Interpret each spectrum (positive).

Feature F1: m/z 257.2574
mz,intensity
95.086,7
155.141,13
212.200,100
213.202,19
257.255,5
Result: Neutral losses: C2H7N to 212.200. Peaks explained: 212.200 C13H26NO+, 95.086 C7H11+. [M+H]+ of C15H32N2O, probably N-[3-(dimethylamino)propyl]decanamide, CCCCCCCCCC(=O)NCCCN(C)C. Class: Fatty Acyls. Estimated probability 0.79. It comes off at 5.7 min.
Structure candidates for C15H32N2O [M+H]+, most likely first: 79% N-[3-(dimethylamino)propyl]decanamide, CCCCCCCCCC(=O)NCCCN(C)C; 21% none of these

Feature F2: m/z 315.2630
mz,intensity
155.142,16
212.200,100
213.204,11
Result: Tentatively 2-[3-(decanoylamino)propyl-dimethylazaniumyl]acetate, CCCCCCCCCC(=O)NCCC[N+](C)(C)CC(=O)[O-] (C17H34N2O3, [M+H]+). Estimated probability 0.54. It comes off at 5.8 min.
Structure candidates for C17H34N2O3 [M+H]+, most likely first: 54% 2-[3-(decanoylamino)propyl-dimethylazaniumyl]acetate, CCCCCCCCCC(=O)NCCC[N+](C)(C)CC(=O)[O-]; 46% none of these

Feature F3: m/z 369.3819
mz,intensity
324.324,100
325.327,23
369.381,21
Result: Neutral losses: C2H7N to 324.324. Ion C23H49N2O+, likely [M+H]+ of C23H48N2O; structure open. Estimated probability 0.77. It comes off at 8.6 min.
Structure candidates for C23H48N2O [M+H]+, most likely first: 41% Stearamidopropyl dimethylamine, CCCCCCCCCCCCCCCCCC(=O)NCCCN(C)C; 18% N-[3-(dimethylamino)propyl]-16-methylheptadecanamide, CC(C)CCCCCCCCCCCCCCC(=O)NCCCN(C)C; 4% N-[1-(dimethylamino)propan-2-yl]octadecanamide, CCCCCCCCCCCCCCCCCC(=O)NC(C)CN(C)C; 37% none of these

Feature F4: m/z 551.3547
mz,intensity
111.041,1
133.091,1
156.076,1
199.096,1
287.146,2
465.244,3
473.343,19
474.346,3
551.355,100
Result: Best ion formula, uncertain: C29H52NaO8+. It comes off at 8.7 min.

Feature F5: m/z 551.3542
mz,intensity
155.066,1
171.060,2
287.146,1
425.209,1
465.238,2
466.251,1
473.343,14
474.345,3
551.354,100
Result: Best ion formula, uncertain: C29H52NaO8+. It comes off at 8.7 min.

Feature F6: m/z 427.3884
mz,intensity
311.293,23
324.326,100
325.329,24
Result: Tentatively carboxymethyl-dimethyl-[3-(octadecanoylamino)propyl]azanium, CCCCCCCCCCCCCCCCCC(=O)NCCC[N+](C)(C)CC(=O)[O-] or a related isomer (C25H50N2O3, [M+H]+). Estimated probability 0.53. It comes off at 8.7 min.
Structure candidates for C25H50N2O3 [M+H]+, most likely first: 53% carboxymethyl-dimethyl-[3-(octadecanoylamino)propyl]azanium, CCCCCCCCCCCCCCCCCC(=O)NCCC[N+](C)(C)CC(=O)[O-]; 47% none of these

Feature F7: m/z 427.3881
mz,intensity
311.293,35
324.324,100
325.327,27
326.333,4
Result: Peaks explained: 324.324 C21H42NO+, 311.293 C20H39O2+. Tentatively carboxymethyl-dimethyl-[3-(octadecanoylamino)propyl]azanium, CCCCCCCCCCCCCCCCCC(=O)NCCC[N+](C)(C)CC(=O)[O-] or a related isomer (C25H50N2O3, [M+H]+). Estimated probability 0.53. It comes off at 8.8 min.
Structure candidates for C25H50N2O3 [M+H]+, most likely first: 53% carboxymethyl-dimethyl-[3-(octadecanoylamino)propyl]azanium, CCCCCCCCCCCCCCCCCC(=O)NCCC[N+](C)(C)CC(=O)[O-]; 47% none of these

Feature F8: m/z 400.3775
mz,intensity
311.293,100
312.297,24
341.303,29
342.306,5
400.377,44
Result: Neutral losses: C3H9N to 341.303. Ion C24H50NO3+, likely [M]+ of C24H50NO3; structure open. Estimated probability 0.81. It comes off at 8.9 min.

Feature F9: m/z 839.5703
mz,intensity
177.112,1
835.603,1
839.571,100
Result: Ion C41H84NaO15+, likely [M+Na]+ of C41H84O15; structure open. This ion alone may not settle the call. Estimated probability 0.82. It comes off at 9.2 min.

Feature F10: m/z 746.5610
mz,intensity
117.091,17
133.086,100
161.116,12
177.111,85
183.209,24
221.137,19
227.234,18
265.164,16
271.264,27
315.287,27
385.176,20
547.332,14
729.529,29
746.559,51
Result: Neutral losses: NH3 to 729.529. Best ion formula, uncertain: C37H80NO13+. Estimated probability 0.53. It comes off at 9.2 min.
Structure candidates for C37H76O13 [M+NH4]+, most likely first: 28% CCCCCCCCCCCCCOCCOCCOCCOCCOCCOCCOCCOCCOCCOCCOCCOCCO; 4% CC(C)CCCCCCCCCCOCCOCCOCCOCCOCCOCCOCCOCCOCCOCCOCCOCCO; 3% CCCCCCC(CCCCC)COCCOCCOCCOCCOCCOCCOCCOCCOCCOCCOCCOCCO; 65% none of these

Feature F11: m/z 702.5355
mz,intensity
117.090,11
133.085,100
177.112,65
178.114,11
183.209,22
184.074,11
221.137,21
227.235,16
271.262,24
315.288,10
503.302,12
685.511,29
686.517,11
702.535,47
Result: Neutral losses: NH3 to 685.511. Ion C35H76NO12+, likely [M+NH4]+ of C35H72O12; structure open. Class: Organooxygen compounds. Estimated probability 0.80. It comes off at 9.3 min.
Structure candidates for C35H72O12 [M+NH4]+, most likely first: 32% CCCCCCCCCCCCCOCCOCCOCCOCCOCCOCCOCCOCCOCCOCCOCCO; 4% CC(C)CCCCCCCCCCOCCOCCOCCOCCOCCOCCOCCOCCOCCOCCOCCO; 64% none of these

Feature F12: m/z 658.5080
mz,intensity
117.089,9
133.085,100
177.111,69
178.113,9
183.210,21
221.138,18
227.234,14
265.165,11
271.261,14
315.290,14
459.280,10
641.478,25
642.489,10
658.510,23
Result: Neutral losses: NH3 to 641.478. Fragments: 641.478 C33H69O11+, 271.261 C17H35O2+, 227.234 C15H31O+, 221.138 C10H21O5+, 183.210 C13H27+, 133.085 C6H13O3+. Tentatively C13-Alcohol-10-ethoxylate, CCCCCCCCCCCCCOCCOCCOCCOCCOCCOCCOCCOCCOCCOCCO or a related isomer (C33H68O11, [M+NH4]+). Class: Organooxygen compounds. Estimated probability 0.52. It comes off at 9.3 min.
Structure candidates for C33H68O11 [M+NH4]+, most likely first: 41% C13-Alcohol-10-ethoxylate, CCCCCCCCCCCCCOCCOCCOCCOCCOCCOCCOCCOCCOCCOCCO; 4% CC(C)CCCCCCCCCCOCCOCCOCCOCCOCCOCCOCCOCCOCCOCCO; 55% none of these

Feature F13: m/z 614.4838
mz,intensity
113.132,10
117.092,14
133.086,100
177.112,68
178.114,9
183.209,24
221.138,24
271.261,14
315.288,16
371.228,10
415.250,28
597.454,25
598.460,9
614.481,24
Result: Neutral losses: NH3 to 597.454. Fragments: 597.454 C31H65O10+, 415.250 C18H39O10+, 133.086 C6H13O3+. Tentatively CCCCCCCCCCCCCOCCOCCOCCOCCOCCOCCOCCOCCOCCO or a related isomer (C31H64O10, [M+NH4]+). Class: Organooxygen compounds. Estimated probability 0.51. It comes off at 9.4 min.
Structure candidates for C31H64O10 [M+NH4]+, most likely first: 37% CCCCCCCCCCCCCOCCOCCOCCOCCOCCOCCOCCOCCOCCO; 6% CC(C)CCCCCCCCCCOCCOCCOCCOCCOCCOCCOCCOCCOCCO; 4% CCCCCCCCCCC(C)COCCOCCOCCOCCOCCOCCOCCOCCOCCO; 53% none of these

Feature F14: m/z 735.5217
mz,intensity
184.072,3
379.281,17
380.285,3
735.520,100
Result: Ion C37H76NaO12+, likely [M+Na]+ of C37H76O12; structure open. Class: Organooxygen compounds. This ion alone may not settle the call. Estimated probability 0.88. It comes off at 9.9 min.

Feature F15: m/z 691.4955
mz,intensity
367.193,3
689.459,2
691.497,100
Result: Best ion formula, uncertain: C35H72NaO11+. A better scan would help confirm this. It comes off at 10.0 min.

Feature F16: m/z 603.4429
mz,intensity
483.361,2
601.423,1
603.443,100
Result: Ion C31H64NaO9+, likely [M+Na]+ of C31H64O9; structure open. A better scan would help confirm this. Estimated probability 0.73. It comes off at 10.0 min.
Structure candidates for C31H64O9 [M+Na]+, most likely first: 20% CCCCCCCCCCCCCCCOCCOCCOCCOCCOCCOCCOCCOCCO; 12% CCCCCCCCCCCCCOCCOCCOCCOCCOCCOCCOCCOCCOCC; 3% CCCCCCCCCCCCOCC(C)OCC(C)OCC(C)OCCOCCOCCOCCOCCO; 65% none of these

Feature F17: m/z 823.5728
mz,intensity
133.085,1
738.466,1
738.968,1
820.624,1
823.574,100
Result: Ion C41H84NaO14+, likely [M+Na]+ of C41H84O14; structure open. Class: Organooxygen compounds. This ion alone may not settle the call. Estimated probability 0.84. It comes off at 10.1 min.

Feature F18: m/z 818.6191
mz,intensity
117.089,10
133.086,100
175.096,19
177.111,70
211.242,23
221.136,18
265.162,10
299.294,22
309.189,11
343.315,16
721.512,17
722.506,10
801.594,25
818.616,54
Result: Neutral losses: NH3 to 801.594. Tentatively CCCCCCCCCCCCCCCOCCOCCOCCOCCOCCOCCOCCOCCOCCOCCOCCOCCOCCO or a related isomer (C41H84O14, [M+NH4]+). Class: Organooxygen compounds. Estimated probability 0.51. It comes off at 10.1 min.
Structure candidates for C41H84O14 [M+NH4]+, most likely first: 38% CCCCCCCCCCCCCCCOCCOCCOCCOCCOCCOCCOCCOCCOCCOCCOCCOCCOCCO; 62% none of these

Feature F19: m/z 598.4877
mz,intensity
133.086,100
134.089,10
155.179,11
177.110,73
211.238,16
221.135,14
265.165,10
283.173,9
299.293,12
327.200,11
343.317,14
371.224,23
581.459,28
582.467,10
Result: Neutral losses: NH3 to 581.459. Fragments: 581.459 C31H65O9+, 371.224 C16H35O9+, 299.293 C19H39O2+. Tentatively CCCCCCCCCCCCCCCOCCOCCOCCOCCOCCOCCOCCOCCO or a related isomer (C31H64O9, [M+NH4]+). Class: Organooxygen compounds. Estimated probability 0.51. It comes off at 10.2 min.
Structure candidates for C31H64O9 [M+NH4]+, most likely first: 41% CCCCCCCCCCCCCCCOCCOCCOCCOCCOCCOCCOCCOCCO; 59% none of these

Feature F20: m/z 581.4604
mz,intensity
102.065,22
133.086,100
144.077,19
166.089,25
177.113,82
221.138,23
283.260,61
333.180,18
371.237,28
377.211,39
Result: Best ion formula, uncertain: C31H65O9+. Estimated probability 0.69. It comes off at 10.3 min.
Structure candidates for C31H64O9 [M+H]+, most likely first: 49% CCCCCCCCCCCCCCCOCCOCCOCCOCCOCCOCCOCCOCCO; 51% none of these

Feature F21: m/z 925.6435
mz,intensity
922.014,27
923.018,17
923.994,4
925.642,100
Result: Best ion formula, uncertain: C46H94NaO16+. This ion alone may not settle the call. It comes off at 10.5 min.

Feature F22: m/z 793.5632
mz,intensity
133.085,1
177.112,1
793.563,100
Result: Tentatively CCCCCCCCCCCCCCCCOCCOCCOCCOCCOCCOCCOCCOCCOCCOCCOCCOCCO or a related isomer (C40H82O13, [M+Na]+). This ion alone may not settle the call. Estimated probability 0.50. It comes off at 10.6 min.

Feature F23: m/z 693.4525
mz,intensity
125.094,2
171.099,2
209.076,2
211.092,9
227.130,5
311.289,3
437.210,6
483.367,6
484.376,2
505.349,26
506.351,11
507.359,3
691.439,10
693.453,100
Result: Assigned ions: 437.210 C21H34NaO8+, 227.130 C12H19O4+, 211.092 C9H16NaO4+, 209.076 C9H14NaO4+, 171.099 C7H16NaO3+, 125.094 C6H14NaO+. Best ion formula, uncertain: C37H66NaO10+. It comes off at 11.1 min.

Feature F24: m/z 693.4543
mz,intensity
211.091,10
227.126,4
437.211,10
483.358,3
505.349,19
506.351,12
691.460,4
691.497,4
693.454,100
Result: Best ion formula, uncertain: C37H66NaO10+. It comes off at 11.1 min.

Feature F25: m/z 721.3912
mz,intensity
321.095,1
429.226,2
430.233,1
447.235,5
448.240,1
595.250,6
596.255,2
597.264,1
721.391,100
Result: Tentative formulas, best first: C42H57O10+, score 0.17. It comes off at 11.3 min.

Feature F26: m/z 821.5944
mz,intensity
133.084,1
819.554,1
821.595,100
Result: Ion formula C42H86NaO13+; adduct and structure open. This ion alone may not settle the call. It comes off at 11.4 min.

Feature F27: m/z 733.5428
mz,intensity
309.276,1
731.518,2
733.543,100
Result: Ion formula C38H78NaO11+; adduct and structure open. This ion alone may not settle the call. It comes off at 11.5 min.

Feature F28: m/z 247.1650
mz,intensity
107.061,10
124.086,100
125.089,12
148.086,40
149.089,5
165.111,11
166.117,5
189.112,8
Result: Best ion formula, uncertain: C12H19N6+. Estimated probability 0.74. It comes off at 14.2 min.

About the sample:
Species named by the depositors: Homo sapiens
Instrument: maXis
Run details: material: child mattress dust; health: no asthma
Project: Mattress Dust
Keywords: asthma
